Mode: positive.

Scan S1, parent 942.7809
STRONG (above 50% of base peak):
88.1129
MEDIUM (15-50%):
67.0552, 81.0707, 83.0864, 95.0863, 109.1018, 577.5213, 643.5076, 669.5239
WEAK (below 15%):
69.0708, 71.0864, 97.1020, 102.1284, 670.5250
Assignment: Ion formula probably C57H109KNO6+. This ion alone may not settle the call. Elutes at 968 s.

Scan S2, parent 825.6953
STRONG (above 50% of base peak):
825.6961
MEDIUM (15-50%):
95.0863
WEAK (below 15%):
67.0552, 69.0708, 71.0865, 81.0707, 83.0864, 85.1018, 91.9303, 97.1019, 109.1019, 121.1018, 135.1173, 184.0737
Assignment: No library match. No confident formula. Low-mass fragments fit 109.1019 C8H13+, 95.0863 C7H11+, 81.0707 C6H9+, 69.0708 C5H9+, 67.0552 C5H7+. Elutes at 969 s.

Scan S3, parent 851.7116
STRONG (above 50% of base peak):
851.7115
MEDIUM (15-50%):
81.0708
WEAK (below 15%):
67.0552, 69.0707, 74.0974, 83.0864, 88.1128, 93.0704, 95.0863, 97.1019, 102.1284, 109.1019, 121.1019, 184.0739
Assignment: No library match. No confident formula. Low-mass fragments fit 95.0863 C7H11+, 81.0708 C6H9+, 74.0974 C4H12N+, 69.0707 C5H9+, 67.0552 C5H7+. Elutes at 968 s.

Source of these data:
Sample origin: Homo sapiens
Mass spectrometer: Q-Exactive
Preparation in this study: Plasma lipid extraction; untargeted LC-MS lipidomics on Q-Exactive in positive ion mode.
Clinical group: normal control
Material: plasma
Method: positive mode LC-MS, Q-Exactive
Dataset: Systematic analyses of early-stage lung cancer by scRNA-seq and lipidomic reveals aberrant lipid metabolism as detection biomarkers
